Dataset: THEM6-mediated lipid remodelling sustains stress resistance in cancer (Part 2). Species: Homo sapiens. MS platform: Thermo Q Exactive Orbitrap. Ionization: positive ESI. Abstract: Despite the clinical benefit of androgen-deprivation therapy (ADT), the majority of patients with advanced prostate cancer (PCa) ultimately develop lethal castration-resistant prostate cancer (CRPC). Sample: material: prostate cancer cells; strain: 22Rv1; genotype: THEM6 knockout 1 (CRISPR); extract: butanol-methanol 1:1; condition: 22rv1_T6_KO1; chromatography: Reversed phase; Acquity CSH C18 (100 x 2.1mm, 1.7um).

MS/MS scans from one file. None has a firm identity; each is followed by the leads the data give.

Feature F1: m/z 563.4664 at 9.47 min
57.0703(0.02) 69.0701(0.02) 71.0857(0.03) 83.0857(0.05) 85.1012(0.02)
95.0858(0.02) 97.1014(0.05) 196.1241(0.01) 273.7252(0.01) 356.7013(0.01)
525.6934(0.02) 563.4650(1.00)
Ion formula probably C33H64NaO5+.
Peak formulas, by exact mass: 563.4650: precursor; 97.1014: C7H13+; 95.0858: C7H11+; 85.1012: C6H13+; 83.0857: C6H11+; 71.0857: C5H11+; 69.0701: C5H9+; 57.0703: C4H9+

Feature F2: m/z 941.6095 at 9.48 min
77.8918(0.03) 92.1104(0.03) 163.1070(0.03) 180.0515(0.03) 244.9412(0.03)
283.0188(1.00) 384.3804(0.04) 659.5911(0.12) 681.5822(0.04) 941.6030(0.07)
Probably PI 40:2, C49H91O13P, as [M+Na]+. Confidence 0.71.
Peak formulas, by exact mass: 941.6030: precursor; 283.0188: C6H13NaO9P+

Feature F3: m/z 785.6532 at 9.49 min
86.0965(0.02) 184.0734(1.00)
Probably SM 40:2;O2, C45H89N2O6P, as [M+H]+. Confidence 0.89.
Peak formulas, by exact mass: 184.0734: C5H15NO4P+

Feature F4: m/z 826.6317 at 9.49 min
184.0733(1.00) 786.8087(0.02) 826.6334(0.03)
Ion formula probably C47H89NO8P+. Class: Glycerophospholipids. Confidence 0.86.
Peak formulas, by exact mass: 826.6334: precursor; 184.0733: C5H15NO4P+

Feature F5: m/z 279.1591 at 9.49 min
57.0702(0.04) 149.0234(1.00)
Tentatively MEHP, CCCCC(CC)COC(=O)c1ccccc1C(=O)O (C16H22O4, [M+H]+). Confidence 0.66.
Chance of each structure for C16H22O4 [M+H]+: 66% MEHP, CCCCC(CC)COC(=O)c1ccccc1C(=O)O; 4% Octyl hydrogen phthalate, CCCCCCCCOC(=O)c1ccccc1C(=O)O; 30% something else
Peak formulas, by exact mass: 149.0234: C8H5O3+; 57.0702: C4H9+

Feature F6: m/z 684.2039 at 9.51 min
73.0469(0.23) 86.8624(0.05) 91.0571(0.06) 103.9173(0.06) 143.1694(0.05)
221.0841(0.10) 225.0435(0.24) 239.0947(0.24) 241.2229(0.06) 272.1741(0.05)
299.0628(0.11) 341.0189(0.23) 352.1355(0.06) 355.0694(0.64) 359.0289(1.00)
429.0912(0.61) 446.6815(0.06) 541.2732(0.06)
Reads as siloxane background ion. Confidence 0.95.

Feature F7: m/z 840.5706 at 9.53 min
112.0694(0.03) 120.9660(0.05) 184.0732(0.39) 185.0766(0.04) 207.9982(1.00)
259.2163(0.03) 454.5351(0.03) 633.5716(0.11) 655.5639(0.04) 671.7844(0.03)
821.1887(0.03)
Probably PS 38:1, C44H84NO10P, as [M+Na]+. Another ion of the same compound would help confirm this. Confidence 0.84.
Peak formulas, by exact mass: 207.9982: C3H8NNaO6P+

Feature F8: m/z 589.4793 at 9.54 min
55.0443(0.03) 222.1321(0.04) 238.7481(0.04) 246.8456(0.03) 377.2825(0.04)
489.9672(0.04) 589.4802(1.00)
The ion is C35H66NaO5+. Another ion of the same compound would help confirm this.

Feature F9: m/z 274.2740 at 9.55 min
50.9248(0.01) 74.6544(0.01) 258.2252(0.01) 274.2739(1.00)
Ion formula probably C16H36NO2+. This scan alone may not settle the call.

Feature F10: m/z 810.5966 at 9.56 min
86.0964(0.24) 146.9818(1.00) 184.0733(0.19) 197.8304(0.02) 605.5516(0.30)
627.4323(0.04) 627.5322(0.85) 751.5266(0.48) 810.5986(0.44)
Tentatively the lipid PC 36:1 (C44H86NO8P, [M+Na]+). Another ion of the same compound would help confirm this. Confidence 0.68.
Peak formulas, by exact mass: 810.5986: precursor; 751.5266: C41H77NaO8P+; 605.5516: C39H73O4+; 146.9818: C2H5NaO4P+; 86.0964: C5H12N+

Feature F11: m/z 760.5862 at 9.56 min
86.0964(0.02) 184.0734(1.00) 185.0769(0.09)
Probably PC 34:1, C42H82NO8P, as [M+H]+. Confidence 0.89.
Peak formulas, by exact mass: 184.0734: C5H15NO4P+

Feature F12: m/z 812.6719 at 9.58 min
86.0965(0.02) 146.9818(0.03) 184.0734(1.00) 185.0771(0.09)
Probably SM 42:3;O2, C47H91N2O6P, as [M+H]+. What was isolated is the M+1 isotope of that ion. Confidence 0.87.

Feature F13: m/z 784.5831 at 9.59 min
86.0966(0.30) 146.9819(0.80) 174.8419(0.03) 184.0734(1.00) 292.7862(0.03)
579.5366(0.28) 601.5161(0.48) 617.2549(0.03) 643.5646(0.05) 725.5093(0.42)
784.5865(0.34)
Ion formula probably C42H84NNaO8P+. Class: Glycerophospholipids. Confidence 0.63.
Peak formulas, by exact mass: 784.5865: precursor; 725.5093: C39H75NaO8P+; 643.5646: C40H76NaO4+; 601.5161: C37H70NaO4+; 579.5366: C37H71O4+; 146.9819: C2H5NaO4P+; 86.0966: C5H12N+

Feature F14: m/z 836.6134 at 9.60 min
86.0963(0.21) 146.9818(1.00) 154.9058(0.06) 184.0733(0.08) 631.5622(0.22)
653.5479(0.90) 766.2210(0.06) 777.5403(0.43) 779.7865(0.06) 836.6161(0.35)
Probably PC 38:2, C46H88NO8P, as [M+Na]+. Another ion of the same compound would help confirm this. Confidence 0.88.
Peak formulas, by exact mass: 836.6161: precursor; 777.5403: C43H79NaO8P+; 631.5622: C39H76NaO4+; 146.9818: C2H5NaO4P+; 86.0963: C5H12N+

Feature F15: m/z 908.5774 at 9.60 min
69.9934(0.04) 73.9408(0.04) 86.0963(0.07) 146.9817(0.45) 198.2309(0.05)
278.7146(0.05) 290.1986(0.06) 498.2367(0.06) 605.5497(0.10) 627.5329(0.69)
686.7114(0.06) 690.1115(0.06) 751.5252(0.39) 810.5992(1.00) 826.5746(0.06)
Precursor loses H3PO4 to 810.5992. By mass alone: 86.0963 C5H12N+.

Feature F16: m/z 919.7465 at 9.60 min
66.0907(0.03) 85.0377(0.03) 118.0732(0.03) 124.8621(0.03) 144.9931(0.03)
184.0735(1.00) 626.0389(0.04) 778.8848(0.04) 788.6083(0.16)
Probably PS O-45:1, C51H100NO9P, as [M+NH4]+. Confidence 0.80.
Peak formulas, by exact mass: 184.0735: C5H15NO4P+

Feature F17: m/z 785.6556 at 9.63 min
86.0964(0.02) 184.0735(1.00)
Probably SM 40:2;O2, C45H89N2O6P, as [M+H]+. Confidence 0.89.
Peak formulas, by exact mass: 184.0735: C5H15NO4P+

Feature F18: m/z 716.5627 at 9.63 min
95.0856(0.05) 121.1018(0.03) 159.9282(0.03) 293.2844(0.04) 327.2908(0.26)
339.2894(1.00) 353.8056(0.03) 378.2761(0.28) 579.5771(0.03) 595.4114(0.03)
Ion formula probably C40H79NO7P+.
Peak formulas, by exact mass: 378.2761: C19H41NO4P+; 339.2894: C21H39O3+; 327.2908: C20H39O3+; 293.2844: C20H37O+; 95.0856: C7H11+

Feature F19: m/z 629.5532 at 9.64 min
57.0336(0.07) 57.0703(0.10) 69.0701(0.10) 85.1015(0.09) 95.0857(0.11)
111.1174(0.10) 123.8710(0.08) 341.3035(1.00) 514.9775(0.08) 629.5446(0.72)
By mass alone: 111.1174 C8H15+, 95.0857 C7H11+, 85.1015 C6H13+, 69.0701 C5H9+, 57.0703 C4H9+, 57.0336 C3H5O+.

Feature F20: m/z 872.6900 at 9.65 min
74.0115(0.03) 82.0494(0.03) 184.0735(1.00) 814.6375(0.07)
Ion formula probably C53H95NO6P+.
Peak formulas, by exact mass: 184.0735: C5H15NO4P+

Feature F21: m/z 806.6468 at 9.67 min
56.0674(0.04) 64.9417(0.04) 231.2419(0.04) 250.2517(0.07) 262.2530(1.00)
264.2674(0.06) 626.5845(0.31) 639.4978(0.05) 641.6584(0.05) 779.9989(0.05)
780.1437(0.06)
Ion formula probably C48H88NO8+. This scan alone may not settle the call. Confidence 0.65.
Peak formulas, by exact mass: 641.6584: C45H85O+; 262.2530: C18H32N+

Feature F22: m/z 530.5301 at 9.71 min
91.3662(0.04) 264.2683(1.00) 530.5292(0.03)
Tentatively the lipid Cer 36:1;O2 (C36H71NO3, [M+H-2H2O]+). Another ion of the same compound would help confirm this. Confidence 0.57.
Peak formulas, by exact mass: 530.5292: precursor; 264.2683: C18H34N+

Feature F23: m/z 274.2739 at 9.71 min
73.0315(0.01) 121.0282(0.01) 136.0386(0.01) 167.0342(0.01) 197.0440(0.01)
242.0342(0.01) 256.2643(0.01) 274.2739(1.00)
Ion formula probably C16H36NO2+.

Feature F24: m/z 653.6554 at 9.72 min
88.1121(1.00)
Tentatively the lipid Cer 41:1;O2 (C41H81NO3, [M+NH4]+). Confidence 0.59.
Peak formulas, by exact mass: 88.1121: C5H14N+

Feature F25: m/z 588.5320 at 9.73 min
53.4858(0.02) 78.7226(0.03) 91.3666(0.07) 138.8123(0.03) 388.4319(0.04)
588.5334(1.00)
The ion is C36H71NNaO3+. Another ion of the same compound would help confirm this.
